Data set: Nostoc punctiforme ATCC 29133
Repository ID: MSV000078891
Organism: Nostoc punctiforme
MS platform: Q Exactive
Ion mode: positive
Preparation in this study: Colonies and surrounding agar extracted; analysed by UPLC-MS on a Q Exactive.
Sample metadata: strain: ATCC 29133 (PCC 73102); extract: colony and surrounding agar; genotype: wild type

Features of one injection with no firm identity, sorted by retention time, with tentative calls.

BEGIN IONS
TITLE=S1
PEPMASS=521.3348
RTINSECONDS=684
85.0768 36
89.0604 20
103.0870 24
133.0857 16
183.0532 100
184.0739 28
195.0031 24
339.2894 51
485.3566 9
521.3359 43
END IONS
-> Fragments with one fitting formula: 103.0870 C4H11N2O+, 89.0604 C4H9O2+, 85.0768 C4H9N2+. Possible markers: 89.0604 (polyethylene glycol unit). No formula scored well. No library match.

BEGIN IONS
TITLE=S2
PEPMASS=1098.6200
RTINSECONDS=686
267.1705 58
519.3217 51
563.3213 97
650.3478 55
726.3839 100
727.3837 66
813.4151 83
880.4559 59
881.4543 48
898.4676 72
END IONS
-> [M+NH4]+ of C53H80N10O14; a weak lead is nostopeptolide A1, CCCC(=O)NC(C(=O)NC1COC(=O)C2CCCN2C(=O)C(Cc2ccc(O)cc2)NC(=O)C(CC(N)=O)NC(=O)CNC(=O)C(CC(C)C)NC(=O)CC(=O)C(CC(C)C)NC(=O)C2CC(C)CN2C1=O)C(C)CC or something close to it. (p = 0.58).
Candidates for C53H80N10O14 [M+NH4]+, with the chance of each: nostopeptolide A1, CCCC(=O)NC(C(=O)NC1COC(=O)C2CCCN2C(=O)C(Cc2ccc(O)cc2)NC(=O)C(CC(N)=O)NC(=O)CNC(=O)C(CC(C)C)NC(=O)CC(=O)C(CC(C)C)NC(=O)C2CC(C)CN2C1=O)C(C)CC (0.43); other (0.57)

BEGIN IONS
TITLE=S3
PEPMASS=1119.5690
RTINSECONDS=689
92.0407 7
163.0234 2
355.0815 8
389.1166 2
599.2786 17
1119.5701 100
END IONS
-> Tentative composition C53H80N10NaO15+. Another ion of the same compound would help confirm this.

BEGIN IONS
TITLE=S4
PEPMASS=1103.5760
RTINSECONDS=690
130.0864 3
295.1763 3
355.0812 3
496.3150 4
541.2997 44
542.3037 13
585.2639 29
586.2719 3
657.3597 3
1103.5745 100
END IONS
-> The ion is C53H80N10NaO14+. Another ion of the same compound would help confirm this.

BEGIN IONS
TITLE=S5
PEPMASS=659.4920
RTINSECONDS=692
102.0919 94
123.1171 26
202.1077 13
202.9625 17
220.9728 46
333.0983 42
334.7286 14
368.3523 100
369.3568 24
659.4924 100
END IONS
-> Fragments with one fitting formula: 123.1171 C9H15+, 102.0919 C5H12NO+. No formula scored well. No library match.

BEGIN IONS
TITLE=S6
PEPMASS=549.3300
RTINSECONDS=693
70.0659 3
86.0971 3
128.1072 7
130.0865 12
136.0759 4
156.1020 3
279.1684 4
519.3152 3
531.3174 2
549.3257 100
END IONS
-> Fragments with one fitting formula: 86.0971 C5H12N+, 70.0659 C4H8N+. Possible markers: 86.0971 (leucine or isoleucine immonium), 70.0659 (proline immonium). Formula candidates: C31H46N2NaO5+ (score 0.14, explains 76%). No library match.

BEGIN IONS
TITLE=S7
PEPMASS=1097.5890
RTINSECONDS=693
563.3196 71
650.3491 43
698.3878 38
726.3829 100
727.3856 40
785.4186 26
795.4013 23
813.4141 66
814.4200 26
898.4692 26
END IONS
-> Likely formula C53H80N10O15 ([M+H]+, ion C53H81N10O15+). This scan alone may not settle the call. (p = 0.79)

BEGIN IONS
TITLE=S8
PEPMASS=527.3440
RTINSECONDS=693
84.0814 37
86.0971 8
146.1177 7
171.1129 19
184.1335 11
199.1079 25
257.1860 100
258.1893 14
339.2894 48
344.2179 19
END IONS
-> Fragments with one fitting formula: 86.0971 C5H12N+, 84.0814 C5H10N+. Possible markers: 84.0814 (lysine or pipecolate immonium). No formula scored well. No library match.

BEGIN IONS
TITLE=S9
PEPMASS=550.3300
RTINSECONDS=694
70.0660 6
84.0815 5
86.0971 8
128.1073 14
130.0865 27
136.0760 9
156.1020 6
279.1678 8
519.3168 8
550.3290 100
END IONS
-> Fragments with one fitting formula: 86.0971 C5H12N+, 84.0815 C5H10N+, 70.0660 C4H8N+. Possible markers: 86.0971 (leucine or isoleucine immonium), 84.0815 (lysine or pipecolate immonium), 70.0660 (proline immonium). No formula scored well. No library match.

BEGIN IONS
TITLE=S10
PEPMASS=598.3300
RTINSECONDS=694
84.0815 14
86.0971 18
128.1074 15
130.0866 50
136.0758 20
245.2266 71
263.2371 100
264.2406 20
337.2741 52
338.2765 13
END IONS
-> Fragments with one fitting formula: 86.0971 C5H12N+, 84.0815 C5H10N+. Possible markers: 86.0971 (leucine or isoleucine immonium). No formula scored well. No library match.

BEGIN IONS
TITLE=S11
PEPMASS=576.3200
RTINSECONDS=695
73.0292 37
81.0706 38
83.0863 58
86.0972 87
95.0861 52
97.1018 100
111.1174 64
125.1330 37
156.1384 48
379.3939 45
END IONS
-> Fragments with one fitting formula: 125.1330 C9H17+, 111.1174 C8H15+, 97.1018 C7H13+, 95.0861 C7H11+, 86.0972 C5H12N+, 83.0863 C6H11+, 81.0706 C6H9+, 73.0292 C3H5O2+. Possible markers: 86.0972 (leucine or isoleucine immonium). Formula candidates: C31H46NO9+ (score 0.17, explains 91%). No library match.

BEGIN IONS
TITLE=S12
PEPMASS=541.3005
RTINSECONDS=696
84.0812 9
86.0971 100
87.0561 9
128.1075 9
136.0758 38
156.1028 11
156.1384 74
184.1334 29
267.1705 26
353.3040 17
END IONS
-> Fragments with one fitting formula: 156.1028 C8H14NO2+, 87.0561 C3H7N2O+, 86.0971 C5H12N+, 84.0812 C5H10N+. Possible markers: 86.0971 (leucine or isoleucine immonium). No formula scored well. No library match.

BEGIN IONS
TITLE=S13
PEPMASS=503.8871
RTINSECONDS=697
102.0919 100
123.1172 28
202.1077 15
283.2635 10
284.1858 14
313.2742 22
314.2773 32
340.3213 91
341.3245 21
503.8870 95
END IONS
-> Fragments with one fitting formula: 123.1172 C9H15+, 102.0919 C5H12NO+. No formula scored well. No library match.

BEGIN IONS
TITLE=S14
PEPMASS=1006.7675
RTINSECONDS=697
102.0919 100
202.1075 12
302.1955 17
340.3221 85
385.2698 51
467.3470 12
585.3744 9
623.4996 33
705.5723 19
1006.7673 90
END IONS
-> Fragments with one fitting formula: 102.0919 C5H12NO+. No formula scored well. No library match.

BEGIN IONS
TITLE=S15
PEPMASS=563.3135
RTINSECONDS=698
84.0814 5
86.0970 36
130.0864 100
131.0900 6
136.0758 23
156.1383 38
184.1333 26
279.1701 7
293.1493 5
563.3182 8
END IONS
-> Fragments with one fitting formula: 86.0970 C5H12N+, 84.0814 C5H10N+. Possible markers: 86.0970 (leucine or isoleucine immonium). No formula scored well. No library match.

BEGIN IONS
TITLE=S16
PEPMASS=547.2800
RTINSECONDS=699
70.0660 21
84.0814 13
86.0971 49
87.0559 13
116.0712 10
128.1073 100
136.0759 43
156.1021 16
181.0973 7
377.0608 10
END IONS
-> Fragments with one fitting formula: 116.0712 C5H10NO2+, 87.0559 C3H7N2O+, 86.0971 C5H12N+, 84.0814 C5H10N+, 70.0660 C4H8N+. Possible markers: 86.0971 (leucine or isoleucine immonium), 70.0660 (proline immonium). No formula scored well. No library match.

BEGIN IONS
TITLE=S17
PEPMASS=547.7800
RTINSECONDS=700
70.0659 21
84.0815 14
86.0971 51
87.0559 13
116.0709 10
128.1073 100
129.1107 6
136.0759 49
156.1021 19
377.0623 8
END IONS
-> Fragments with one fitting formula: 116.0709 C5H10NO2+, 87.0559 C3H7N2O+, 86.0971 C5H12N+, 84.0815 C5H10N+, 70.0659 C4H8N+. Possible markers: 86.0971 (leucine or isoleucine immonium), 70.0659 (proline immonium). No formula scored well. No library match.

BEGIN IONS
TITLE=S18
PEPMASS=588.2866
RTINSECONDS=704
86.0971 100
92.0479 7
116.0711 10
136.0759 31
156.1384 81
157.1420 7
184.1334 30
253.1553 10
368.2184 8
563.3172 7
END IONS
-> Fragments with one fitting formula: 116.0711 C5H10NO2+, 86.0971 C5H12N+. Possible markers: 86.0971 (leucine or isoleucine immonium). No formula scored well. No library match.

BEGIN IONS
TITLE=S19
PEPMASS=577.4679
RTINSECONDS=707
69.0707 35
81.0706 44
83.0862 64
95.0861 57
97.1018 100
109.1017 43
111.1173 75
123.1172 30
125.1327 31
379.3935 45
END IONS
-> Fragments with one fitting formula: 125.1327 C9H17+, 123.1172 C9H15+, 111.1173 C8H15+, 109.1017 C8H13+, 97.1018 C7H13+, 95.0861 C7H11+, 83.0862 C6H11+, 81.0706 C6H9+, 69.0707 C5H9+. No formula scored well. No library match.

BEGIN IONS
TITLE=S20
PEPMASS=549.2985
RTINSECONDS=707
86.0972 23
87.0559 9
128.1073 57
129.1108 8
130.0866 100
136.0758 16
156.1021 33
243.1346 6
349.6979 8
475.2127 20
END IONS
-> Fragments with one fitting formula: 87.0559 C3H7N2O+, 86.0972 C5H12N+. No formula scored well. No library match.

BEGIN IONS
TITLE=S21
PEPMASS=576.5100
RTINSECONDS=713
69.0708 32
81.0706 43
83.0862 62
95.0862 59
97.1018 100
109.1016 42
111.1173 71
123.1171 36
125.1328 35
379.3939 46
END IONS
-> Fragments with one fitting formula: 125.1328 C9H17+, 123.1171 C9H15+, 111.1173 C8H15+, 109.1016 C8H13+, 97.1018 C7H13+, 95.0862 C7H11+, 83.0862 C6H11+, 81.0706 C6H9+, 69.0708 C5H9+. Formula candidates: C35H66N3O3+ (score 0.43, explains 100%). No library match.

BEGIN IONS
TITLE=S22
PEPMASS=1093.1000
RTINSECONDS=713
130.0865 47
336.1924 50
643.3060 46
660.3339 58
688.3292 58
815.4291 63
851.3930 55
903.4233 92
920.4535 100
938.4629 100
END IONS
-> No formula scored well. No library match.

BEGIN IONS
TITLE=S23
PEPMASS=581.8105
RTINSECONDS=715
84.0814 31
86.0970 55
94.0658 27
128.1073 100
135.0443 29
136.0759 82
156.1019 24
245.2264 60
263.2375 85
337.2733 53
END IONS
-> Fragments with one fitting formula: 94.0658 C6H8N+, 86.0970 C5H12N+, 84.0814 C5H10N+. Possible markers: 84.0814 (lysine or pipecolate immonium). No formula scored well. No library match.

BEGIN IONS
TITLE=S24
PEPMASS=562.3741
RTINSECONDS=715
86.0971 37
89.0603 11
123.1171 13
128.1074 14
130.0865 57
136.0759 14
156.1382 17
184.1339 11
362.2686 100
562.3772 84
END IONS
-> Fragments with one fitting formula: 123.1171 C9H15+, 89.0603 C4H9O2+, 86.0971 C5H12N+. Possible markers: 86.0971 (leucine or isoleucine immonium). No formula scored well. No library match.

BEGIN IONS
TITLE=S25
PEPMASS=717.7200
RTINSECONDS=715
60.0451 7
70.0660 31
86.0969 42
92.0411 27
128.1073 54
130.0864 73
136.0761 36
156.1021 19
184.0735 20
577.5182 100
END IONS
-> Fragments with one fitting formula: 86.0969 C5H12N+, 70.0660 C4H8N+, 60.0451 C2H6NO+. Possible markers: 70.0660 (proline immonium). No formula scored well. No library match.

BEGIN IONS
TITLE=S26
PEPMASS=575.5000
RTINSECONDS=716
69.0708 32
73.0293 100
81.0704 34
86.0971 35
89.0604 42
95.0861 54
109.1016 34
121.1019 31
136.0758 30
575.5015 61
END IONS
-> Fragments with one fitting formula: 121.1019 C9H13+, 109.1016 C8H13+, 95.0861 C7H11+, 89.0604 C4H9O2+, 86.0971 C5H12N+, 81.0704 C6H9+, 73.0293 C3H5O2+, 69.0708 C5H9+. Possible markers: 89.0604 (polyethylene glycol unit), 86.0971 (leucine or isoleucine immonium). No formula scored well. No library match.

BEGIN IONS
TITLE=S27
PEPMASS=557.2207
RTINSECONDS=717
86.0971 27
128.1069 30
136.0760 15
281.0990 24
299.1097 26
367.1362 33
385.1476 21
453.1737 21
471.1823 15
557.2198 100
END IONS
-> Fragments with one fitting formula: 86.0971 C5H12N+. Possible markers: 86.0971 (leucine or isoleucine immonium). No formula scored well. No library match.

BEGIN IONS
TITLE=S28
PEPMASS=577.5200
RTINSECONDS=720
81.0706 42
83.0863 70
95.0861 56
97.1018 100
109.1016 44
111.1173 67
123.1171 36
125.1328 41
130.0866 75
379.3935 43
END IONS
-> Fragments with one fitting formula: 125.1328 C9H17+, 123.1171 C9H15+, 111.1173 C8H15+, 109.1016 C8H13+, 97.1018 C7H13+, 95.0861 C7H11+, 83.0863 C6H11+, 81.0706 C6H9+. No formula scored well. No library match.

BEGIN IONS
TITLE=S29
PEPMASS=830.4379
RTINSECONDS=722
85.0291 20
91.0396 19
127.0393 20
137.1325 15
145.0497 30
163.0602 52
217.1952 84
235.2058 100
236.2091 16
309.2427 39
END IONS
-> Fragments with one fitting formula: 137.1325 C10H17+, 91.0396 C3H7O3+, 85.0291 C4H5O2+. No formula scored well. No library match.

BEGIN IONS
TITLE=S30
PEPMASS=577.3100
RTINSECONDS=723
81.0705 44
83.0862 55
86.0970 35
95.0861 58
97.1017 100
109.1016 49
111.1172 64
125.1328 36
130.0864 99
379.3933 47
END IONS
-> Fragments with one fitting formula: 125.1328 C9H17+, 111.1172 C8H15+, 109.1016 C8H13+, 97.1017 C7H13+, 95.0861 C7H11+, 86.0970 C5H12N+, 83.0862 C6H11+, 81.0705 C6H9+. Possible markers: 86.0970 (leucine or isoleucine immonium). No formula scored well. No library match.

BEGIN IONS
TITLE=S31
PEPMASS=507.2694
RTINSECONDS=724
107.9674 2
176.9923 6 C3H7NaO5P+
195.0031 100 C3H9NaO6P+
196.0064 3
313.2736 28 C19H37O3+ (loss of C3H8NaO6P)
314.2763 7
467.2050 2
507.2636 11
END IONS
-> Likely the lipid LPG 16:0 (C22H45O9P, [M+Na]+). (p = 0.85)

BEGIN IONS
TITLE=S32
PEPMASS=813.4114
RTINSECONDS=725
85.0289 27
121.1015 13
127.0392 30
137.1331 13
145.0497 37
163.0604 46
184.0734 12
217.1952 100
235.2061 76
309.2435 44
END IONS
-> Fragments with one fitting formula: 137.1331 C10H17+, 121.1015 C9H13+, 85.0289 C4H5O2+. No formula scored well. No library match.

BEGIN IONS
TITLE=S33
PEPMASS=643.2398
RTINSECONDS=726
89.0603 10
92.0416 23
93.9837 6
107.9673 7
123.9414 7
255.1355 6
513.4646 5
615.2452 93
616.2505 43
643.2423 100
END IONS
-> Neutral losses: CO to 615.2452. Fragments with one fitting formula: 89.0603 C4H9O2+. No formula scored well. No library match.

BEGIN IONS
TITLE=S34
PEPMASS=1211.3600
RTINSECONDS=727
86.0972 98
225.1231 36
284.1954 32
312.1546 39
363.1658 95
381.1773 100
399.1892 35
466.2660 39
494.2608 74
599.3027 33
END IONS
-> Fragments with one fitting formula: 86.0972 C5H12N+. Possible markers: 86.0972 (leucine or isoleucine immonium). No formula scored well. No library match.
